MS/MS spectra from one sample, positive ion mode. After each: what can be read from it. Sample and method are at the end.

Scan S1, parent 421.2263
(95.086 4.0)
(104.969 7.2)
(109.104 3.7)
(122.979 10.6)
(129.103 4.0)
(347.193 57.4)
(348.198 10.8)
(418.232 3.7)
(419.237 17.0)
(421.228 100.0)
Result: Low-mass fragments fit 129.103 C6H13N2O+, 95.086 C7H11+. Eluted at 321 s.

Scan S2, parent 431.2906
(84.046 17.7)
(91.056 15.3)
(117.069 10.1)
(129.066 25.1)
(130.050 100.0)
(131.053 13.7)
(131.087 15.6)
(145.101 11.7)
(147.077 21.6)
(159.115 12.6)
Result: Low-mass fragments fit 147.077 C5H11N2O3+, 145.101 C11H13+, 130.050 C5H8NO3+, 129.066 C5H9N2O2+. Eluted at 392 s.

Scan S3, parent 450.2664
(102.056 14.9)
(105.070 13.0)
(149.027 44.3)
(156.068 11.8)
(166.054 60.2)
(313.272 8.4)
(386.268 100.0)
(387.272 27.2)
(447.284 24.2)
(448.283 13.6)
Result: Unknown. Eluted at 395 s.

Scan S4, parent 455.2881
(130.050 20.5) "C5H8NO3+"
(149.026 30.4)
(151.048 18.4) "C5H8N2NaO2+"
(152.032 11.1) "C5H7NNaO3+"
(166.055 49.1)
(169.058 19.8) "C5H10N2NaO3+"
(342.278 13.0) "C21H37NNaO+ loss of C4H3NO3"
(388.284 61.1) "C22H39NNaO3+ loss of C3HNO"
(389.289 29.4)
(455.287 100.0) "precursor"
Result: Tentatively the lipid FA 20:4 amide of glutamine (C25H40N2O4, [M+Na]+). This ion alone may not settle the call. (p = 0.67). Eluted at 411 s.

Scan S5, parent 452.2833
(91.055 7.0) "C7H7+"
(102.056 10.3) "C4H8NO2+"
(105.070 6.1) "C8H9+"
(119.087 6.5) "C9H11+"
(133.101 10.3) "C10H13+"
(149.027 38.2) "C5H9O3S+"
(156.066 7.7) "C7H10NO3+"
(166.054 71.1) "C5H12NO3S+"
(388.284 100.0)
(389.289 24.8)
Result: Ion C25H42NO4S+, likely [M+H]+ of C25H41NO4S; structure open. Likely class: Carboxylic acids and derivatives. (p = 0.97). Eluted at 412 s.

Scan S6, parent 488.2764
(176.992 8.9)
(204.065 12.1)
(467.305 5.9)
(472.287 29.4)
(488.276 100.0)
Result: Composition C29H39NNaO4+; not identified further. This ion alone may not settle the call. Eluted at 425 s.

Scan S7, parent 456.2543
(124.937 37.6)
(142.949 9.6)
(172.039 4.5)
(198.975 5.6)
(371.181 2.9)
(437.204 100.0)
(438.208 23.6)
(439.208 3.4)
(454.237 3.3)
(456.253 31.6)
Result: Composition C25H39NNaO3S+; not identified further. This ion alone may not settle the call. Some main peaks are unassigned, so the spectrum may be mixed. Eluted at 449 s.

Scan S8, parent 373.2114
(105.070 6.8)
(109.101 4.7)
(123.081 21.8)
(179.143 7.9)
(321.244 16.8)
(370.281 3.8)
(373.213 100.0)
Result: Low-mass fragments fit 123.081 C8H11O+, 109.101 C8H13+, 105.070 C8H9+. Eluted at 477 s.

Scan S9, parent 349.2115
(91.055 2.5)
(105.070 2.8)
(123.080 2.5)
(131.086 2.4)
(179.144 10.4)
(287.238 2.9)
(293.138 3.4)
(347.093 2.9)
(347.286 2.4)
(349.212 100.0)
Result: Low-mass fragments fit 131.086 C10H11+, 123.080 C8H11O+, 105.070 C8H9+, 91.055 C7H7+. Often a marker: 91.055 (benzyl or tropylium); isomers are possible. Eluted at 484 s.

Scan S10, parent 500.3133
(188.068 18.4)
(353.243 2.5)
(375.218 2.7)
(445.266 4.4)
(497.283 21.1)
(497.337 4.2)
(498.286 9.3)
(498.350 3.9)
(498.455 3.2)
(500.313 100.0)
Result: Composition C31H43NNaO3+; not identified further. This ion alone may not settle the call. Eluted at 490 s.

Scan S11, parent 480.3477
(103.056 8.1)
(120.081 100.0) "C8H10N+"
(121.082 8.1)
(133.100 8.0)
(149.061 6.5) "C9H9O2+"
(166.085 40.4)
(167.089 11.0)
(237.110 6.2)
(375.224 11.5)
(465.236 7.3)
Result: Ion C31H46NO3+, likely [M+H]+ of C31H45NO3; structure open. A better scan would help confirm this. (p = 0.77). Eluted at 512 s.

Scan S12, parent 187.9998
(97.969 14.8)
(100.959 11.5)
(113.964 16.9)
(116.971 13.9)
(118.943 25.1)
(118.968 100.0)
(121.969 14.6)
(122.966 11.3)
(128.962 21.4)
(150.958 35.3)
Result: Reads as inorganic or metal-containing ion. (p = 0.80). Eluted at 795 s.

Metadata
Sample origin: Kyphosus sandwicensis
MS platform: maXis
Preparation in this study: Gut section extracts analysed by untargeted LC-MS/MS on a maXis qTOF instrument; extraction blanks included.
Material: gut (foregut or midgut)
Setting: farmed
Treatment: mixed Sargassum and Gracilaria diet
Study: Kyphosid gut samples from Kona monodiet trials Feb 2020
